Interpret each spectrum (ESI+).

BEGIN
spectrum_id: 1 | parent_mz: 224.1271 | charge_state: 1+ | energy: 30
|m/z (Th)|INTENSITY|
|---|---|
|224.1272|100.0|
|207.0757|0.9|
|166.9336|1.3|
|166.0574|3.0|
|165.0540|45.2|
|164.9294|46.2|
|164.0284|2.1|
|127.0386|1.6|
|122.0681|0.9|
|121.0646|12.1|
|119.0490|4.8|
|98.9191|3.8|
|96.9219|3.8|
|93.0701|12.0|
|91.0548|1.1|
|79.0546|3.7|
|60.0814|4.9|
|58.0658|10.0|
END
Neutral losses: C3H9N to 165.0540. Ion formula C12H18NO3+; adduct and structure open. A better scan would help confirm this. (p = 0.98). RT 88 s.
Chance of each structure for C12H18NO3 [M]+: tyrosine betaine, C[N+](C)(C)C(Cc1ccc(O)cc1)C(=O)O 0.09; C[N+](C)(C)CC(OC(=O)O)c1ccccc1 (in silico) 0.04; something else 0.87

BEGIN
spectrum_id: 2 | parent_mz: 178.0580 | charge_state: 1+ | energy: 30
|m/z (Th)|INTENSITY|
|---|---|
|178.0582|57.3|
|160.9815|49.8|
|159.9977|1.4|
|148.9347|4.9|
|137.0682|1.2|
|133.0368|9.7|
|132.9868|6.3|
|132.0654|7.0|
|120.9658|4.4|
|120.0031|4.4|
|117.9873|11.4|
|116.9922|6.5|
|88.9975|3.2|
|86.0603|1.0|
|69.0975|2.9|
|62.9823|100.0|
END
Ion formula C6H9N3NaO2+; adduct and structure open. Much of the strong signal is not assigned to this ion. The spectrum may be mixed. RT 78 s.

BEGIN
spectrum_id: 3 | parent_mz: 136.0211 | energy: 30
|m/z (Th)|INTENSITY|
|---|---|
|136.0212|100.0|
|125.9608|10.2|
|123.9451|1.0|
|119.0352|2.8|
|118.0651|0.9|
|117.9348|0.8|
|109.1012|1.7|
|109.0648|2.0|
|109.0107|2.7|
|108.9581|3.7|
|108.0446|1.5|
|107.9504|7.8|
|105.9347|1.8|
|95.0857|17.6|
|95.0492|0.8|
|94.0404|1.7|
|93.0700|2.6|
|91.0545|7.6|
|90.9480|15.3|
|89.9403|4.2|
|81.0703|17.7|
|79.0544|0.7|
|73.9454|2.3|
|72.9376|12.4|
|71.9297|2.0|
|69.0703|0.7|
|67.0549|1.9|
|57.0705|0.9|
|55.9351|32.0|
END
Reads as inorganic or metal-containing ion. (p = 0.80) The spectrum may be mixed. RT 59 s.

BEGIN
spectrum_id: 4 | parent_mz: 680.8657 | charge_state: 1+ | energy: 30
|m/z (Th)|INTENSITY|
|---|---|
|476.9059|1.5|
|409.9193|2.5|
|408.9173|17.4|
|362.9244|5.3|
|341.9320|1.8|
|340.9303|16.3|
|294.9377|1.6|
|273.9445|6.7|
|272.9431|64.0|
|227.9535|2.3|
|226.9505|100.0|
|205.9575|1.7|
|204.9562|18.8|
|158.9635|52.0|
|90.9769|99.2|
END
Reads as inorganic or metal-containing ion. (p = 0.80). RT 70 s.

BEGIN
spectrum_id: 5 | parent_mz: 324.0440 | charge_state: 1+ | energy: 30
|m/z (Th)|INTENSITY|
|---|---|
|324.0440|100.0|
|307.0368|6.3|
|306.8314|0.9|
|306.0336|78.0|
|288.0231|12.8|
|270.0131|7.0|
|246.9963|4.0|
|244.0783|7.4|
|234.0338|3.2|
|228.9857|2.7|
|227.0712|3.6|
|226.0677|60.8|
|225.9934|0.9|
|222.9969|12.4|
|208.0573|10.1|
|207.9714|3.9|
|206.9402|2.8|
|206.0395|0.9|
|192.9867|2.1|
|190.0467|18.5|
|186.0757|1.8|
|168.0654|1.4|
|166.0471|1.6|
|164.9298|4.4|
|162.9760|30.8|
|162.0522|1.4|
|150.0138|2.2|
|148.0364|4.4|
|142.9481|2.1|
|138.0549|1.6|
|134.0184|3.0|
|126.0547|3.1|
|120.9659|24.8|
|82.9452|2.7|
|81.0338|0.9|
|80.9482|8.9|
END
Neutral losses: H2O to 306.0336, 2 H2O to 288.0231, H3PO4 to 226.0677, C8H13NO5 to 120.9659. Peaks explained: 226.0677 C8H13NNaO5+, 190.0467 C3H13NO6P+, 162.9760 C2H5NaO5P+. Ion formula C8H16NNaO9P+; adduct and structure open. Likely class: Organooxygen compounds. (p = 1.00). RT 83 s.

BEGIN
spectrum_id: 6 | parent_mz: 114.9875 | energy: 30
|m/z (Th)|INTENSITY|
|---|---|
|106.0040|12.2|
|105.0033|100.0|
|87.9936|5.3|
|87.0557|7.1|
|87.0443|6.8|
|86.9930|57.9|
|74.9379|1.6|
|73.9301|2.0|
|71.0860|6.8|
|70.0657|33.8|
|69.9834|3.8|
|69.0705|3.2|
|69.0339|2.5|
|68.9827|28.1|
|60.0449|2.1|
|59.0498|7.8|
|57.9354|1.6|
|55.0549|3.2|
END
Reads as magnesium adduct ion (MgC2H3O4+). (p = 0.84) The spectrum may be mixed. RT 65 s.

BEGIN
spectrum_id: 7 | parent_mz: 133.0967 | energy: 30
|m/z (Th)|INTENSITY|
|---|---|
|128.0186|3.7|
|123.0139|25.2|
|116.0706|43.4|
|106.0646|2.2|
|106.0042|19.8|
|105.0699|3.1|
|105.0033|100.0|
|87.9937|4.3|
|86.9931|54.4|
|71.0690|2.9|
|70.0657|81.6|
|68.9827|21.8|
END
Neutral losses: NH3 to 116.0706. Fragments: 116.0706 C5H10NO2+, 70.0657 C4H8N+. Ion formula C5H13N2O2+; adduct and structure open. Much of the strong signal is not assigned to this ion. The spectrum may be mixed. RT 66 s.

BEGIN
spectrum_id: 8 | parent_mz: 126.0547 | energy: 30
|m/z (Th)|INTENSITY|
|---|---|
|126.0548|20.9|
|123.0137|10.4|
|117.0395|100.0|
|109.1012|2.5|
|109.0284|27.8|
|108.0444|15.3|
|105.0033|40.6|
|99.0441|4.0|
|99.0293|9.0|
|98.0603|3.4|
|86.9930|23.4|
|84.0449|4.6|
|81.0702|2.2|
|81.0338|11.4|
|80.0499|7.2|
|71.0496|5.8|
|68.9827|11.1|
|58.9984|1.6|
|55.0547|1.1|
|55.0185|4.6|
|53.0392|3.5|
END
Neutral losses: NH3 to 109.0284, H2O to 108.0444, CH3NO to 81.0338. Assigned ions: 109.0284 C6H5O2+, 108.0444 C6H6NO+, 81.0338 C5H5O+, 80.0499 C5H6N+, 71.0496 C4H7O+, 55.0185 C3H3O+. Tentative composition C6H8NO2+. Much of the strong signal is not assigned to this ion. RT 65 s.

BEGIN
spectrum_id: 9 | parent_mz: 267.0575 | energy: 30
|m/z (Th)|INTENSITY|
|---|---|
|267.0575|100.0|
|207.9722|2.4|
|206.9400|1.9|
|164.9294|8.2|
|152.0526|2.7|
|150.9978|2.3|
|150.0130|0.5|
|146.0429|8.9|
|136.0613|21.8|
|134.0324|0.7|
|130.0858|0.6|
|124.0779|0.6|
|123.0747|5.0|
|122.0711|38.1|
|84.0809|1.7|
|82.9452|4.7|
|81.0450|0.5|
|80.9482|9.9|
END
Formula: undetermined. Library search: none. RT 88 s.

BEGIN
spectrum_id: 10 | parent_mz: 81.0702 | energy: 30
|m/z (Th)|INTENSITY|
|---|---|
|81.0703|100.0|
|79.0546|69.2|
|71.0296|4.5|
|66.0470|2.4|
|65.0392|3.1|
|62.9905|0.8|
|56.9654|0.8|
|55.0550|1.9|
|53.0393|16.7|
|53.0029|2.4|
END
Neutral losses: C2H4 to 53.0393. Small ions: 79.0546 C6H7+. Formula: undetermined. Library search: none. RT 62 s.

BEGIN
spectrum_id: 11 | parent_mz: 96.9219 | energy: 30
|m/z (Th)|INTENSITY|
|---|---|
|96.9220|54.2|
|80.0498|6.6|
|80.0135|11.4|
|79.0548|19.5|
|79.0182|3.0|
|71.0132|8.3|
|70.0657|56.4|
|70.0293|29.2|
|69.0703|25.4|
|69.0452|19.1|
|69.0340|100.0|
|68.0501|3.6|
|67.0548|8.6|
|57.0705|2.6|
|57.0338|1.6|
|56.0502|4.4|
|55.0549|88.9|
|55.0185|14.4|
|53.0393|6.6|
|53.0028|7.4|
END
Formula: undetermined. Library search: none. RT 93 s.

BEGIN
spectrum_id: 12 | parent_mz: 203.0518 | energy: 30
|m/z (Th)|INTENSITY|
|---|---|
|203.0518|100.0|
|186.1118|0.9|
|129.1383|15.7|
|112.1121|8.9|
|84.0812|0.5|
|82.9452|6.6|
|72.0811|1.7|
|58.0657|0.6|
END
Formula: undetermined. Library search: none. RT 76 s.

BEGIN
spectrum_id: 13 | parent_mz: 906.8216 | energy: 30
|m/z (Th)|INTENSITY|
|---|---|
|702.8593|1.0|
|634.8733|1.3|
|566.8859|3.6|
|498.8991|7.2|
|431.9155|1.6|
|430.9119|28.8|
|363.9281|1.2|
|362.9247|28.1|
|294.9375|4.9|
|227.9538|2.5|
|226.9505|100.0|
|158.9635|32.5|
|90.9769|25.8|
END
Reads as salt cluster ion (C13H13O26Na14+). (p = 0.90). RT 70 s.

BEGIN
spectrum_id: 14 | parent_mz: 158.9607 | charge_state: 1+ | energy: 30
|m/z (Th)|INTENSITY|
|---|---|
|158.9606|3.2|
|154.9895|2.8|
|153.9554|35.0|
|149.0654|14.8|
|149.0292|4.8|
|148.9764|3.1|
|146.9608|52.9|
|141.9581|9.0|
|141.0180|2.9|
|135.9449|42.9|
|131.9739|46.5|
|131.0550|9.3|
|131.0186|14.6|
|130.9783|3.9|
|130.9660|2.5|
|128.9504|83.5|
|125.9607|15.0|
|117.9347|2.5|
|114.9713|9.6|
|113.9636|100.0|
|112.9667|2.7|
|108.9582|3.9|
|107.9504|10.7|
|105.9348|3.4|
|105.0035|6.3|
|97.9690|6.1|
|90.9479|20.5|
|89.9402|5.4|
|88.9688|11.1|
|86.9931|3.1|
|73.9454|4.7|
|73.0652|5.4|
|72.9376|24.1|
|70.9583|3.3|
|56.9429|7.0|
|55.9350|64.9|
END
Reads as inorganic or metal-containing ion. (p = 0.80). RT 62 s.

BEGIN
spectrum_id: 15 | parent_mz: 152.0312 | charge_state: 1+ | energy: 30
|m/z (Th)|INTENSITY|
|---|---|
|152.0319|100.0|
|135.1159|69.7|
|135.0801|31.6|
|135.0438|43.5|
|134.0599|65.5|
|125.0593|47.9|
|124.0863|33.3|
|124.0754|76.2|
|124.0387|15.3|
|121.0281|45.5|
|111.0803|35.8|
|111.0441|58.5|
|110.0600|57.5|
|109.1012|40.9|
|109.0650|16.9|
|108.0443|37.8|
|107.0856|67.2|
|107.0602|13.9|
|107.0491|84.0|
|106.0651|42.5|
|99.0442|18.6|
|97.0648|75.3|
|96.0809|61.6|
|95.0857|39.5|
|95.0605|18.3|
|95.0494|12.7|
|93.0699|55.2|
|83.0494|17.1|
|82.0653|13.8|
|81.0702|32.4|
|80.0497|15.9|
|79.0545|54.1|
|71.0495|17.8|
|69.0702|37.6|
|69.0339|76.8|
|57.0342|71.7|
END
Ion formula C5H7NNaO3+; adduct and structure open. This ion alone may not settle the call. Much of the strong signal is not assigned to this ion. RT 81 s.

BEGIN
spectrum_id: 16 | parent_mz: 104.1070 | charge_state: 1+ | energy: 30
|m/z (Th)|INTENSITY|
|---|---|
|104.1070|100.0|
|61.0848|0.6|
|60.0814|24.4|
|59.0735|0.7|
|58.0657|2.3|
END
Tentatively Choline, C[N+](C)(C)CCO (C5H14NO, [M]+). Likely class: Organonitrogen compounds. (p = 0.69). RT 77 s.
Chance of each structure for C5H14NO [M]+: Choline, C[N+](C)(C)CCO 0.69; something else 0.31

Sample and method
Sample origin: Homo sapiens
Sample metadata: method: positive mode, HSS T3 reversed phase; strain: RKO; material: colorectal cancer cells; treatment: nicotinamide 10 mM for 6 h, then pyruvate deprivation; time: 72 h pyruvate deprivation; chromatography: Reversed phase; ACQUITY UPLC HSS T3 (100 x 2.1mm,1.8um)
Project: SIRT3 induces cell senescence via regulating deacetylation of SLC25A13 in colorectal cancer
